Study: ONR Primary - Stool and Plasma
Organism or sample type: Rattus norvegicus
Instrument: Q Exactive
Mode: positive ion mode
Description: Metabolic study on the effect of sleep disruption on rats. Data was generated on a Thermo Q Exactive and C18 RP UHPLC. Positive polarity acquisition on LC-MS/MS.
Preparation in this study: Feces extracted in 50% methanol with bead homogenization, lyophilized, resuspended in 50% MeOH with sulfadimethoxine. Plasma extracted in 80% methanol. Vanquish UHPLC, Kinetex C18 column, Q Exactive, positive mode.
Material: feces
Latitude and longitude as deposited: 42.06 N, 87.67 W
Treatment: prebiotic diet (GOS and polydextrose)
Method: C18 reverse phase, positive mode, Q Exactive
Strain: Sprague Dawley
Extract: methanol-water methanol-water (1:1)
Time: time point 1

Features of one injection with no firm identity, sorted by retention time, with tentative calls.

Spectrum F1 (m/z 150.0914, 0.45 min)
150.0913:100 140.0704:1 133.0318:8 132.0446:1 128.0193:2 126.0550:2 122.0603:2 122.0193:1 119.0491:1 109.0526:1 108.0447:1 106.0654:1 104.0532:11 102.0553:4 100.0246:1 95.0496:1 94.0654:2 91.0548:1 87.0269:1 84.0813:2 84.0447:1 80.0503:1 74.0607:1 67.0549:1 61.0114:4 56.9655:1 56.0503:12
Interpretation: Ion formula probably C9H12NO+. This scan alone may not settle the call.

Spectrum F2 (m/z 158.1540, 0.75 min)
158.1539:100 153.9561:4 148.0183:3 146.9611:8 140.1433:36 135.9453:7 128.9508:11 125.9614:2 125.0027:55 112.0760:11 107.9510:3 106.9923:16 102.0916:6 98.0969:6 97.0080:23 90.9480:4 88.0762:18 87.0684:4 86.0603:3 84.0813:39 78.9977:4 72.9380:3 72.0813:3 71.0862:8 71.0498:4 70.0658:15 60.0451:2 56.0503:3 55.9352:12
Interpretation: Ion formula probably C9H20NO+.

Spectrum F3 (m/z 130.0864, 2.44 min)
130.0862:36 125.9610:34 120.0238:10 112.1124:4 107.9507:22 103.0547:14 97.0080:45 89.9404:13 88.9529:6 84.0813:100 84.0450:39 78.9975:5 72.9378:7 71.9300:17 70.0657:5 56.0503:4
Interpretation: The ion is C6H12NO2+.

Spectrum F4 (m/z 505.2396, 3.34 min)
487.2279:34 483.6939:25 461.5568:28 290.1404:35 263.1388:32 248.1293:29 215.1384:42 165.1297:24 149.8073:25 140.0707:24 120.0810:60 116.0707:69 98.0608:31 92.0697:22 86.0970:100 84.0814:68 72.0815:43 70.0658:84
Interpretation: Small ions: 140.0707 C7H10NO2+, 120.0810 C8H10N+, 116.0707 C5H10NO2+, 98.0608 C5H8NO+, 86.0970 C5H12N+, 84.0814 C5H10N+, 72.0815 C4H10N+, 70.0658 C4H8N+. Possible markers: 120.0810 (phenylalanine immonium), 86.0970 (leucine or isoleucine immonium), 84.0814 (lysine or pipecolate immonium).

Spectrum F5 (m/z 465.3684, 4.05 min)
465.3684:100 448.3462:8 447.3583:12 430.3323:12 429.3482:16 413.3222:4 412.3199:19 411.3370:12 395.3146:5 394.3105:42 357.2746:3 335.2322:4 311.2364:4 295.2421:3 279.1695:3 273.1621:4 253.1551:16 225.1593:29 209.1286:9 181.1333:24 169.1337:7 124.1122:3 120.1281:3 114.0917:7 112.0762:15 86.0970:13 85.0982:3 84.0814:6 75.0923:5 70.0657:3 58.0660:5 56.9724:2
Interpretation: Likely 1,3-diaminopropane-CA, CC(CCC(=O)NCCCN)C1CCC2C3C(O)CC4CC(O)CCC4(C)C3CC(O)C12C or a close isomer (C27H48N2O4, [M+H]+). Likely class: Steroids and steroid derivatives.
Fragment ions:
465.3684 precursor
447.3583 C27H47N2O3+ loss of H2O
430.3323 C27H44NO3+ loss of H2O + NH3
429.3482 C27H45N2O2+ loss of 2 H2O
412.3199 C27H42NO2+ loss of 2 H2O + NH3
411.3370 C27H43N2O+ loss of 3 H2O
394.3105 C27H40NO+ loss of H9NO3
357.2746 C19H37N2O4+
335.2322 C19H31N2O3+
253.1551 C13H21N2O3+
225.1593 C12H21N2O2+
209.1286 C11H17N2O2+
181.1333 C10H17N2O+
169.1337 C9H17N2O+
124.1122 C8H14N+
114.0917 C6H12NO+
112.0762 C6H10NO+
86.0970 C5H12N+
84.0814 C5H10N+
75.0923 C3H11N2+
70.0657 C4H8N+
58.0660 C3H8N+
Chance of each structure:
1,3-diaminopropane-CA, CC(CCC(=O)NCCCN)C1CCC2C3C(O)CC4CC(O)CCC4(C)C3CC(O)C12C as [M+H]+: 32%
CC(CCC(=O)NC1CC1)C1CCC2C3C(O)CC4CC(O)CCC4(C)C3CC(O)C12C as [M+NH4]+: 10%
CC(CCC(=O)NCCCN)C1C(O)CC2C3C(O)CC4CC(O)CCC4(C)C3CCC21C as [M+H]+ (in silico): 7%
none of these: 51%

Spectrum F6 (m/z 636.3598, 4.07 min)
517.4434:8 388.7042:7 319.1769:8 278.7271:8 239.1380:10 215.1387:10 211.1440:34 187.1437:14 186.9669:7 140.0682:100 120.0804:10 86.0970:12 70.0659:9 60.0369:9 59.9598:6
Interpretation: Small ions: 120.0804 C8H10N+, 86.0970 C5H12N+, 70.0659 C4H8N+.

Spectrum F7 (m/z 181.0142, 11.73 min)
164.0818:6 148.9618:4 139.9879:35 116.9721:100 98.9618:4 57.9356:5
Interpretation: Reads as inorganic or metal-containing ion.

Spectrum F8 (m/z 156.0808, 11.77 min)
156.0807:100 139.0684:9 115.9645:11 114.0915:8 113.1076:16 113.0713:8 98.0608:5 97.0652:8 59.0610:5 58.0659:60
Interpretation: Formula candidates: C11H10N+, score 0.49.
